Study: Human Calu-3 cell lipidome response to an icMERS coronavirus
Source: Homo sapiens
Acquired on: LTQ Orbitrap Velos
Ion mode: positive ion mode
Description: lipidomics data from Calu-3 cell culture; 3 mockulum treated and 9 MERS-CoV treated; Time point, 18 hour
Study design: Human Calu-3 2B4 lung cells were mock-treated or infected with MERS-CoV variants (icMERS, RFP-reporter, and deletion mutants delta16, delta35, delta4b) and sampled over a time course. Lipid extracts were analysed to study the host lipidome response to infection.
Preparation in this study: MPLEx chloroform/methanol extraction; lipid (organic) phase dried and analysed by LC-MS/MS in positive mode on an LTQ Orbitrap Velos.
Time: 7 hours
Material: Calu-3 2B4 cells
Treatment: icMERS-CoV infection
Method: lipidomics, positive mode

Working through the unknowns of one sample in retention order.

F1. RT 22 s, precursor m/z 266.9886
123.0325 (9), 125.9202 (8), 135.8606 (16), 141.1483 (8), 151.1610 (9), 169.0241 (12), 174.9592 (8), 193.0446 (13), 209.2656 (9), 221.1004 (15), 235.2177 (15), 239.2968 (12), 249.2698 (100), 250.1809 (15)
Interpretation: Likely inorganic or metal-containing ion. This scan alone may not settle the call.

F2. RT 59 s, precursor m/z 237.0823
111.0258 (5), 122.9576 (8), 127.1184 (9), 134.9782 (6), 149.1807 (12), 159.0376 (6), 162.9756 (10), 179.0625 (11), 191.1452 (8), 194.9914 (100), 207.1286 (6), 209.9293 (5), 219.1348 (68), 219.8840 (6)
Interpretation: Probably not a sample metabolite as such: calcium adduct ion, CaC8H21O3S+. This scan alone may not settle the call.

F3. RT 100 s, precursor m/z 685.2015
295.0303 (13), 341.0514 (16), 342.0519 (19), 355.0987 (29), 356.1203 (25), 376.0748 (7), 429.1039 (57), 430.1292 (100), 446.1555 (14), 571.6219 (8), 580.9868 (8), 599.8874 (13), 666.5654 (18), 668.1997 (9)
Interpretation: Tentative formulas, best first: C36H33N2O12+ (73% of fragment height); C33H39ClNaO12+ (79% of fragment height). The first would be C36H32N2O12 as [M+H]+. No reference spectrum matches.

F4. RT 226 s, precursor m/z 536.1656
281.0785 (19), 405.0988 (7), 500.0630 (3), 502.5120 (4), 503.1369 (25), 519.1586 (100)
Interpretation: Likely siloxane background ion. This scan alone may not settle the call.

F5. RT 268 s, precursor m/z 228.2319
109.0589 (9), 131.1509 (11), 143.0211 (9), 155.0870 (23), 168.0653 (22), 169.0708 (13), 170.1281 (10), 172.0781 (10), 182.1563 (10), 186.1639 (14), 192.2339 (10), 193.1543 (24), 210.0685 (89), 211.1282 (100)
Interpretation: Formula: undetermined. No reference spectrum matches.

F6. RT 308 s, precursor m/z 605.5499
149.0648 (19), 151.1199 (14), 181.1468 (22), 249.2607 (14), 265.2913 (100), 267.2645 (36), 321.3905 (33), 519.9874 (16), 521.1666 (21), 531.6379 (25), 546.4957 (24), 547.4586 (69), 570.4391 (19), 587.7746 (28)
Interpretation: Tentative composition C39H73O4+.

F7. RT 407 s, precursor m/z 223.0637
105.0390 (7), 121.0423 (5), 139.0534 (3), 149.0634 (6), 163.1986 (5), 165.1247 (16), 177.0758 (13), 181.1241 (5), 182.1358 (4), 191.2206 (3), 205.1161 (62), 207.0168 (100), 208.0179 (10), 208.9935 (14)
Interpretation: Likely siloxane background ion. This scan alone may not settle the call.

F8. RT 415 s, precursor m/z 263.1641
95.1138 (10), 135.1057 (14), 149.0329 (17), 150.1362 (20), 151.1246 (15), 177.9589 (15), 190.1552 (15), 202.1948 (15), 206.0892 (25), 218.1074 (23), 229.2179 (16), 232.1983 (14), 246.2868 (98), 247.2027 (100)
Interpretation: Tentative composition C16H23O3+. This scan alone may not settle the call. Much of the strong signal is not assigned to this ion.

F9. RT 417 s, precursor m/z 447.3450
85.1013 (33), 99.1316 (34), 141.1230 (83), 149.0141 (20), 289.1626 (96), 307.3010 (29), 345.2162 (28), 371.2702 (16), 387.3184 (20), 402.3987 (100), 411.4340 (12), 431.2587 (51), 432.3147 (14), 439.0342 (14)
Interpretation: Tentative composition C28H47O4+. Much of the strong signal is not assigned to this ion.

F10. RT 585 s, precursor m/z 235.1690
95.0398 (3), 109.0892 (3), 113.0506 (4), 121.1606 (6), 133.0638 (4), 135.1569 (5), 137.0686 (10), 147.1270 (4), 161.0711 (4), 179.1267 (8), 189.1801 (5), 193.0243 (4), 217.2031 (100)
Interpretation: Composition C15H23O2+; not identified further. This scan alone may not settle the call. Much of the strong signal is not assigned to this ion.

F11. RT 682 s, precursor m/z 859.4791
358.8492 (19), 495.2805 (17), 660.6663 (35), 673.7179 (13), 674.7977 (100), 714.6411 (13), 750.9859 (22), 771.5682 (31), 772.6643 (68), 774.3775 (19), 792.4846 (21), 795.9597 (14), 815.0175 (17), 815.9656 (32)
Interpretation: Tentative composition C42H71N2O16+. This ion alone may not settle the call. Much of the strong signal is not assigned to this ion.

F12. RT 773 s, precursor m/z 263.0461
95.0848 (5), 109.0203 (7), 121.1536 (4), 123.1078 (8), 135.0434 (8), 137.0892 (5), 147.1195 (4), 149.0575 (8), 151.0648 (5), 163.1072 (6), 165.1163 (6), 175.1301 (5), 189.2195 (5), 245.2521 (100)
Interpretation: Formula: undetermined. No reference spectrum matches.

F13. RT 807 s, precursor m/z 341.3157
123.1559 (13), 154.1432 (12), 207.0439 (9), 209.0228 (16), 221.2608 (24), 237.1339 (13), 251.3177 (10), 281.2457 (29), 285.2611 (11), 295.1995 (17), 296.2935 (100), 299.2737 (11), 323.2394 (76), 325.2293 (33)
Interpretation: Neutral losses: CH3NO to 296.2935. Tentative composition C20H41N2O2+.

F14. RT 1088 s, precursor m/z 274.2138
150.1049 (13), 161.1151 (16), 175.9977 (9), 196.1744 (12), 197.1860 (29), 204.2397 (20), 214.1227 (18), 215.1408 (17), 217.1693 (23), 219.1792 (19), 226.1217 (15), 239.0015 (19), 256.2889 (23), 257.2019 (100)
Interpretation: Neutral losses: C3H9N to 215.1408. Tentative composition C16H29NNaO+. This ion alone may not settle the call.

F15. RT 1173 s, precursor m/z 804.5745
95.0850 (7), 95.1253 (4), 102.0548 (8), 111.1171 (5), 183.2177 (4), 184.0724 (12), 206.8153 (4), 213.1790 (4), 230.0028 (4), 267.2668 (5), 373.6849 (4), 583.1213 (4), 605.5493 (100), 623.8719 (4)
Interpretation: Fragments with one fitting formula: 102.0548 C4H8NO2+, 95.0850 C7H11+. Formula: undetermined. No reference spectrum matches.

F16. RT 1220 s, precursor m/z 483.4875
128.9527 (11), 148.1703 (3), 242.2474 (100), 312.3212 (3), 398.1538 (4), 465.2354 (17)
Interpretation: Tentative composition C30H63N2O2+.

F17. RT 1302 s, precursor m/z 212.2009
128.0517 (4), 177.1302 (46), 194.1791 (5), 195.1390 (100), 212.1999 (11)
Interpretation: Composition C13H26NO+; not identified further. This scan alone may not settle the call. Much of the strong signal is not assigned to this ion.

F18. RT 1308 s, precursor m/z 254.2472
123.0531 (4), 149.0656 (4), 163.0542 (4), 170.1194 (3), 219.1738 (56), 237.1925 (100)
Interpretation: Composition C16H32NO+; not identified further. This scan alone may not settle the call. Much of the strong signal is not assigned to this ion.

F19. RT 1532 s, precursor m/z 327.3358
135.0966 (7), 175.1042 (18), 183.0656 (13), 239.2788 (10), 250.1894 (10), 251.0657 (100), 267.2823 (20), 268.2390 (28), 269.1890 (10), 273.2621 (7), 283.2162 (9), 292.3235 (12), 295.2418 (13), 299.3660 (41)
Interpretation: Composition C20H43N2O+; not identified further. This scan alone may not settle the call.

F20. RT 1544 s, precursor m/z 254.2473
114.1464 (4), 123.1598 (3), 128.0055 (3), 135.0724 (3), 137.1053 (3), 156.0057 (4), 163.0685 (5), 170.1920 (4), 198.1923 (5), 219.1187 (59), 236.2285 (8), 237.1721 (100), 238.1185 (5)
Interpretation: Composition C16H32NO+; not identified further. This scan alone may not settle the call. Much of the strong signal is not assigned to this ion.

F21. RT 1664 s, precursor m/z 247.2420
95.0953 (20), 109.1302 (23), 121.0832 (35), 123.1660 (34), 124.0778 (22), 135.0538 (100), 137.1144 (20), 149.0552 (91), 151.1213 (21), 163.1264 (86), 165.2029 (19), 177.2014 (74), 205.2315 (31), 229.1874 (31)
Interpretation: Tentative composition C18H31+. This scan alone may not settle the call. Much of the strong signal is not assigned to this ion.

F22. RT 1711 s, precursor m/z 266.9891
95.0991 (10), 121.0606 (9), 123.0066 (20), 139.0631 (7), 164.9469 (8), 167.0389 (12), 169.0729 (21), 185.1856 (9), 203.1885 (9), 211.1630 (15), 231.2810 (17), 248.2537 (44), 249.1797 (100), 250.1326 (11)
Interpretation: Likely inorganic or metal-containing ion. This scan alone may not settle the call.

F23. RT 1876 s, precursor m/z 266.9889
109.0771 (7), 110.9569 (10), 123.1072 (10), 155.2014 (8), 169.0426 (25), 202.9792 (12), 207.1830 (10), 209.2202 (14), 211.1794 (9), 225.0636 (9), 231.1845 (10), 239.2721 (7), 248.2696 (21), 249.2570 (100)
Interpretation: Likely inorganic or metal-containing ion. This scan alone may not settle the call.

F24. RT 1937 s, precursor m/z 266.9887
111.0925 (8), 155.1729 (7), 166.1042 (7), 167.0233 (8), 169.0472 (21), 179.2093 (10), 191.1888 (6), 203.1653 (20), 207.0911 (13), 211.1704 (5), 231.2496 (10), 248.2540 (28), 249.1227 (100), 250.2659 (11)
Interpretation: Likely inorganic or metal-containing ion. This scan alone may not settle the call.

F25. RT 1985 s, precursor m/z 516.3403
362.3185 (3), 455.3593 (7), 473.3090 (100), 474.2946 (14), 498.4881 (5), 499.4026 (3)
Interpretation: Neutral losses: C3H6 to 474.2946. Composition C25H52NNaO6P+; not identified further. This ion alone may not settle the call. Much of the strong signal is not assigned to this ion.

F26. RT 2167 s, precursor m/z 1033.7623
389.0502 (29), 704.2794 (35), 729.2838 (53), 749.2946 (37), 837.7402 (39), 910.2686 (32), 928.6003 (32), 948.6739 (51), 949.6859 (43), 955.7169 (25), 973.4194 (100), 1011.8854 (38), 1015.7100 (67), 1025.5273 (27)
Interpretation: Neutral losses: C6H6 to 955.7169. Tentative composition C59H105N2O12+. This ion alone may not settle the call. Much of the strong signal is not assigned to this ion.

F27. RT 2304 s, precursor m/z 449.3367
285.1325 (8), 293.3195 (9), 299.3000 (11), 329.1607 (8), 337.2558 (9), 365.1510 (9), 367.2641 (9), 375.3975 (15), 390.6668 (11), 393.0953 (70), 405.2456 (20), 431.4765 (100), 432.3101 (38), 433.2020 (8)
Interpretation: Neutral losses: NH3 to 432.3101. Tentative composition C26H45N2O4+.

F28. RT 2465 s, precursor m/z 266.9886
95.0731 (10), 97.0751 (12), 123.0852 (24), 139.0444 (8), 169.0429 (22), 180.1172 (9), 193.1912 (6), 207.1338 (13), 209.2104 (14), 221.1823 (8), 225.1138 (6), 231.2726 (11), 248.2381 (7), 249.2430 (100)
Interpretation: Likely inorganic or metal-containing ion. This scan alone may not settle the call.

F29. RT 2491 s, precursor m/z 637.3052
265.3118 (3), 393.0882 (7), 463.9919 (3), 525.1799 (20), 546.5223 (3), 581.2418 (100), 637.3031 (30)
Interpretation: Neutral losses: C4H8 to 581.2418. Tentative formulas, best first: C29H49O15+ (62% of fragment height). The first would be C29H48O15 as [M+H]+. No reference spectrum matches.
